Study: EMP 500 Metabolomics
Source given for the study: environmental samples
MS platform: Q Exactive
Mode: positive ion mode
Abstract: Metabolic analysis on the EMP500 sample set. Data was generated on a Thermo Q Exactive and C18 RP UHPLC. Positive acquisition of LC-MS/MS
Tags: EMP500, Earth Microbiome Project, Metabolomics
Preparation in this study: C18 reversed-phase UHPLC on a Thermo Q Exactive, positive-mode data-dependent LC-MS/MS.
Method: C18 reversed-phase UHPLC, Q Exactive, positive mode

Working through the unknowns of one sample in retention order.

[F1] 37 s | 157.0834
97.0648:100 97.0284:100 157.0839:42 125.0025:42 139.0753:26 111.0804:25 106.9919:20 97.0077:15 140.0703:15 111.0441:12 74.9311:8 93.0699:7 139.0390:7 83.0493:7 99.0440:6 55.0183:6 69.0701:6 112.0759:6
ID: Ion formula probably C6H14NaO3+. This scan alone may not settle the call.

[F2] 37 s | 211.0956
149.0597:100[C9H9O2+ (C2H6O2 lost)] 105.0334:51[C7H5O+] 211.0934:49 167.0702:44[C9H11O3+ (C2H4O lost)] 84.9598:38 87.0441:37[C4H7O2+] 201.0071:18 182.9966:16 175.0971:16 95.0490:9[C6H7O+] 151.0757:9[C9H11O2+ (C2H4O2 lost)] 194.0801:9 56.9651:9 192.1008:9 181.0857:8[C10H13O3+ (CH2O lost)] 193.0845:8 164.1073:8 89.0597:7[C4H9O2+]
ID: [M+H]+ of C11H14O4; best candidate, uncertain: 2-(2-Hydroxyethoxy)ethyl benzoate, O=C(OCCOCCO)c1ccccc1. Class: Benzene and substituted derivatives. This scan alone may not settle the call. (p = 0.66).
Structure candidates for C11H14O4 [M+H]+, most likely first: 2-(2-Hydroxyethoxy)ethyl benzoate, O=C(OCCOCCO)c1ccccc1 0.66; not listed 0.34

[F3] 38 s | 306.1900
87.0441:100[C4H7O2+] 261.0873:69 127.0390:66[C6H7O3+] 225.1131:37[C12H17O4+ (C2H11NO2 lost)] 85.0288:35[C4H5O2+] 105.0699:31[C8H9+] 253.1070:30 99.0442:30[C5H7O2+] 306.1902:24[precursor] 109.0652:18[C7H9O+] 109.0285:14[C6H5O2+] 289.1204:14 81.0703:13[C6H9+] 81.0339:13[C5H5O+] 74.0971:13[C4H12N+] 84.0810:12[C5H10N+] 125.0605:12[C7H9O2+] 95.0491:12[C6H7O+]
ID: Ion formula probably C14H28NO6+. (p = 0.68).
Structure candidates for C14H27NO6 [M+H]+, most likely first: amiprilose, CN(C)CCCOC1C(C(O)CO)OC2OC(C)(C)OC21 0.23; not listed 0.77

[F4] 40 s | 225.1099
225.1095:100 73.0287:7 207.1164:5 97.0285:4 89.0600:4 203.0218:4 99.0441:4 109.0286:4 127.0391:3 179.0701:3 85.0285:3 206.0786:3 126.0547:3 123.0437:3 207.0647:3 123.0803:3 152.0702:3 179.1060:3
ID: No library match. No formula scored well. Fragments with one fitting formula: 99.0441 C5H7O2+, 89.0600 C4H9O2+, 85.0285 C4H5O2+, 73.0287 C3H5O2+. Often a marker: 89.0600 (polyethylene glycol unit); isomers are possible.

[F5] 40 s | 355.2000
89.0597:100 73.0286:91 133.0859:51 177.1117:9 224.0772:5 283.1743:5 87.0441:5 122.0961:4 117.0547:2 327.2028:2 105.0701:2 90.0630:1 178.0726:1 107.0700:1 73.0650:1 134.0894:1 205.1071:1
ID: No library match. No formula scored well. Fragments with one fitting formula: 133.0859 C6H13O3+, 89.0597 C4H9O2+, 87.0441 C4H7O2+, 73.0286 C3H5O2+. Often a marker: 133.0859 (polyethylene glycol unit), 89.0597 (polyethylene glycol unit); isomers are possible.

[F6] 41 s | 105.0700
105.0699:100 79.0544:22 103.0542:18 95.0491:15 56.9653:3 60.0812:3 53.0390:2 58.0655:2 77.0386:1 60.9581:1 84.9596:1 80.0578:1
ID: The ion is C8H9+. May be an in-source fragment.

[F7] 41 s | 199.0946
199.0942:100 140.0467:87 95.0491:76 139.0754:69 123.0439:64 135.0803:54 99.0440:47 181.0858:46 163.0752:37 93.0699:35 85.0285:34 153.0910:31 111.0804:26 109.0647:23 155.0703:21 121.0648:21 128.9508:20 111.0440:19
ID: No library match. No formula scored well. Fragments with one fitting formula: 155.0703 C8H11O3+, 135.0803 C9H11O+, 123.0439 C7H7O2+, 121.0648 C8H9O+, 111.0804 C7H11O+, 111.0440 C6H7O2+, 109.0647 C7H9O+, 99.0440 C5H7O2+, 95.0491 C6H7O+, 93.0699 C7H9+, 85.0285 C4H5O2+.

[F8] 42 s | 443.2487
73.0287:100[C3H5O2+] 89.0597:76[C4H9O2+] 133.0859:43[C6H13O3+] 177.1125:7[C8H17O4+] 87.0443:5[C4H7O2+] 173.0213:2 131.0700:2 184.0734:2 205.1093:1 117.0551:1 161.0805:1 221.1389:1 74.0318:1 120.9951:1 134.0901:1 73.0651:1 116.0363:1
ID: C19H39O11+; most likely C19H38O11 as [M+H]+. No structure assigned. (p = 0.76).
Structure candidates for C19H38O11 [M+H]+, most likely first: O=COCCOCCOCCOCCOCCOCCOCCOCCOCCO (in silico) 0.17; O=C(O)CCOCCOCCOCCOCCOCCOCCOCCOCCO 0.05; not listed 0.78

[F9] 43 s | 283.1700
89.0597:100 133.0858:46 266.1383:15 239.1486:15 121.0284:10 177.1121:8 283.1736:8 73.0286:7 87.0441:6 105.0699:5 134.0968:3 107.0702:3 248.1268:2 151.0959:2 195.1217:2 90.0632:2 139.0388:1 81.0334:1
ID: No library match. No formula scored well. Fragments with one fitting formula: 133.0858 C6H13O3+, 105.0699 C8H9+, 89.0597 C4H9O2+, 87.0441 C4H7O2+, 73.0286 C3H5O2+. Often a marker: 133.0858 (polyethylene glycol unit), 89.0597 (polyethylene glycol unit); isomers are possible.

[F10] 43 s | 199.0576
123.0440:100[C7H7O2+ (H5NaO3 lost)] 95.0491:95[C6H7O+] 139.0753:86 140.0467:83[C7H8O3+•] 199.0577:72[precursor] 135.0804:70 99.0440:59[C5H7O2+] 163.0753:50 85.0284:49[C4H5O2+] 181.0858:48 93.0698:37 153.0910:35 111.0803:34 121.0648:26 109.0647:25 71.0494:25[C4H7O+] 111.0440:24[C6H7O2+ (CH5NaO3 lost)] 155.0702:23
ID: Ion formula probably C7H12NaO5+. (p = 0.65)

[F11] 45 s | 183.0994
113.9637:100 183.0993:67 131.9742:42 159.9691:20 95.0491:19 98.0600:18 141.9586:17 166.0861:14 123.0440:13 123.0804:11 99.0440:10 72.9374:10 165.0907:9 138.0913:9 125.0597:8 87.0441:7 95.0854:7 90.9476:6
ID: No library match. No formula scored well. Fragments with one fitting formula: 138.0913 C8H12NO+, 125.0597 C7H9O2+, 123.0440 C7H7O2+, 87.0441 C4H7O2+.

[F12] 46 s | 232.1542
86.0965:100 72.0810:97 97.0648:47[C6H9O+] 84.0446:17 95.0490:17[C6H7O+] 99.0441:16[C5H7O2+] 109.0648:15[C7H9O+] 197.0803:15 132.1019:14 137.0597:14[C8H9O2+ (C3H13NO2 lost)] 155.0698:14[C8H11O3+ (C3H11NO lost)] 87.0998:12 73.0844:12 179.0701:12 215.0914:11 111.0442:11[C6H7O2+] 55.0547:10[C4H7+] 151.0755:10[C9H11O2+ (C2H11NO2 lost)]
ID: The ion is C11H22NO4+. This scan alone may not settle the call. (p = 0.93)

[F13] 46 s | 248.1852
167.1069:100[C10H15O2+ (C2H11NO2 lost)] 184.0968:78 185.1165:77[C10H17O3+ (C2H9NO lost)] 230.1020:73 155.1066:63[C9H15O2+ (C3H11NO2 lost)] 195.1019:54 109.0649:54[C7H9O+] 86.0601:44 99.0441:36[C5H7O2+] 127.0751:34[C7H11O2+] 85.0645:33[C5H9O+] 73.0284:30[C3H5O2+] 202.1067:29 97.0646:26[C6H9O+] 125.0956:26[C8H13O+] 86.0961:25 149.0959:23[C10H13O+ (C2H13NO3 lost)] 213.1119:23
ID: Ion formula probably C12H26NO4+. (p = 0.78)

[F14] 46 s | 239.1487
89.0597:100[C4H9O2+ from *CCOCCO] 133.0859:42[C6H13O3+ from *CCOCCOCCO] 195.1227:10[C8H19O5+ (C2H4O lost)] 73.0287:6[C3H5O2+] 239.1496:6[precursor] 177.1120:4[C8H17O4+ from *CCOCCOCCOCCO] 107.0702:3 151.0965:3 87.0441:3 105.0335:3 163.0754:3 90.0629:2 140.0707:2 59.0496:1 101.0599:1 193.1341:1 134.0889:1
ID: Likely pentaethylene glycol, OCCOCCOCCOCCOCCO (C10H22O6, [M+H]+). Class: Organooxygen compounds. (p = 0.87).
Structure candidates for C10H22O6 [M+H]+, most likely first: pentaethylene glycol, OCCOCCOCCOCCOCCO 0.87; not listed 0.13

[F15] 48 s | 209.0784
209.0783:100[precursor] 87.0441:37[C4H7O2+] 99.0439:12[C5H7O2+] 149.0958:12 175.0962:12 109.0647:12[C7H9O+] 192.1025:11 187.0278:11 97.0282:11[C5H5O2+] 103.0752:10[C5H11O2+] 151.0752:10[C9H11O2+ (H3NaO2 lost)] 95.0491:10[C6H7O+] 89.0596:9[C4H9O2+] 177.0543:9 149.0593:8[C9H9O2+ (H5NaO2 lost)] 205.0382:8 167.0815:8 59.0495:8[C3H7O+]
ID: C9H14NaO4+; most likely C9H14O4 as [M+Na]+. No structure assigned. (p = 0.76)

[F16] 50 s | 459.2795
89.0597:100[C4H9O2+] 133.0859:54[C6H13O3+] 177.1122:10[C8H17O4+] 87.0441:9[C4H7O2+] 73.0286:7[C3H5O2+] 107.0704:3 415.2552:3 131.0703:2 447.3480:2 73.0650:2 90.0630:2
ID: [M+H]+ of C20H42O11; best candidate, uncertain: decaethylene glycol, OCCOCCOCCOCCOCCOCCOCCOCCOCCOCCO. (p = 0.67).
Structure candidates for C20H42O11 [M+H]+, most likely first: decaethylene glycol, OCCOCCOCCOCCOCCOCCOCCOCCOCCOCCO 0.67; not listed 0.33

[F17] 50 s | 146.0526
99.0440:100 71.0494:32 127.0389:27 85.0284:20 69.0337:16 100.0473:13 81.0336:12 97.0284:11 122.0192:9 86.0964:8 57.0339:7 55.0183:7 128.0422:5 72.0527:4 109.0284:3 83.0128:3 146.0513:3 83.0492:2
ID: The ion is C6H9O4+. What was isolated is the M+1 isotope of that ion. (p = 0.98)

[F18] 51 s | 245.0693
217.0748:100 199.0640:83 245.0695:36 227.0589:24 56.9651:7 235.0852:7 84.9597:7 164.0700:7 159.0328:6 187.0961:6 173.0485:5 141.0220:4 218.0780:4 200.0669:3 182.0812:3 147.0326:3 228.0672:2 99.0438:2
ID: Reads as metal adduct ion. (p = 0.85)

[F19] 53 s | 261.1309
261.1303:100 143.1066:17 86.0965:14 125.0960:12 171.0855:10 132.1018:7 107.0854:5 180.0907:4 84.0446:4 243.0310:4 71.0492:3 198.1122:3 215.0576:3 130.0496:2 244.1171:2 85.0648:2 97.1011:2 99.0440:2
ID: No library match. No formula scored well. Fragments with one fitting formula: 132.1018 C6H14NO2+, 125.0960 C8H13O+, 107.0854 C8H11+, 97.1011 C7H13+, 86.0965 C5H12N+, 85.0648 C5H9O+, 84.0446 C4H6NO+, 71.0492 C4H7O+. Often a marker: 86.0965 (leucine or isoleucine immonium), 84.0446 (glutamate or glutamine fragment); isomers are possible.

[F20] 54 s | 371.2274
89.0597:100[C4H9O2+ from *CCOCCO] 133.0859:49[C6H13O3+ from *CCOCCOCCO] 177.1121:12[C8H17O4+ from *CCOCCOCCOCCO] 73.0287:6[C3H5O2+] 327.2015:6[C14H31O8+ (C2H4O lost)] 87.0440:6[C4H7O2+] 371.2268:3[precursor] 245.0694:2 131.0705:2 107.0703:2 217.0748:2 90.0631:1 73.0651:1 283.1732:1 199.0643:1 134.0890:1
ID: Likely Octaethylene glycol, OCCOCCOCCOCCOCCOCCOCCOCCO (C16H34O9, [M+H]+). Class: Organooxygen compounds. (p = 0.73).
Structure candidates for C16H34O9 [M+H]+, most likely first: Octaethylene glycol, OCCOCCOCCOCCOCCOCCOCCOCCO 0.73; not listed 0.27

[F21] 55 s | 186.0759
85.0285:100[C4H5O2+] 114.0550:69[C5H8NO2+ (C3H4O2 lost)] 125.0597:48[C7H9O2+ (CH3NO2 lost)] 186.0759:34[precursor] 126.0550:33[C6H8NO2+ (C2H4O2 lost)] 169.0974:30 126.0913:25 109.0648:13[C7H9O+ (CH3NO3 lost)] 151.0754:12 111.0803:11[C7H11O+ (CHNO3 lost)] 163.9403:10 123.0805:10 81.0700:10[C6H9+] 139.0755:10 55.9349:9 121.0647:9 85.0648:9[C5H9O+] 141.0912:8
ID: Ion formula probably C8H12NO4+. (p = 0.81)

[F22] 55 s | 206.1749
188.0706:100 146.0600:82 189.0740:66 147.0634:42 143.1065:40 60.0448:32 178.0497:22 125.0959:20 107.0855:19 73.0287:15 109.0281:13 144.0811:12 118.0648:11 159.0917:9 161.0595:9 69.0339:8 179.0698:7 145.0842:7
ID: Ion formula probably C10H24NO3+. This scan alone may not settle the call. Much of the strong signal is not assigned to this ion.

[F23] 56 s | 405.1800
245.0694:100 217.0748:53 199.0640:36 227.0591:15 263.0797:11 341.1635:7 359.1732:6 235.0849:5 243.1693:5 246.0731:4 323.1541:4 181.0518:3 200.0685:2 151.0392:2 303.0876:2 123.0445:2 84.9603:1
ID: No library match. Ranked ion formulas (unconfirmed): C16H29N4O6S+ (score 0.25, explains 98%).

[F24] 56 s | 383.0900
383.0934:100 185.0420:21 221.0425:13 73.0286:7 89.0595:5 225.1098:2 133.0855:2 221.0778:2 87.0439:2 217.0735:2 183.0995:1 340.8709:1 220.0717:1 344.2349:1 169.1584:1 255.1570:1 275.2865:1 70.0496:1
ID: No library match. No formula scored well. Fragments with one fitting formula: 89.0595 C4H9O2+, 87.0439 C4H7O2+, 73.0286 C3H5O2+. Often a marker: 89.0595 (polyethylene glycol unit); isomers are possible.

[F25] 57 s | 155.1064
113.9637:100 95.0491:76[C6H7O+ (C3H8O lost)] 155.1066:72[precursor] 97.0648:72[C6H9O+ (C3H6O lost)] 72.9374:59 109.0647:52[C7H9O+ (C2H6O lost)] 131.9742:49 99.0440:47[C5H7O2+ (C4H8 lost)] 95.0855:44[C7H11+ (C2H4O2 lost)] 81.0700:35[C6H9+ (C3H6O2 lost)] 109.0284:35 67.0545:25[C5H7+ (C4H8O2 lost)] 109.1012:25[C8H13+ (CH2O2 lost)] 111.0805:25[C7H11O+ (C2H4O lost)] 90.9477:22 85.0649:21[C5H9O+ (C4H6O lost)] 137.0598:20 71.0494:20[C4H7O+ (C5H8O lost)]
ID: C9H15O2+; most likely C9H14O2 as [M+H]+. No structure assigned. (p = 0.88)
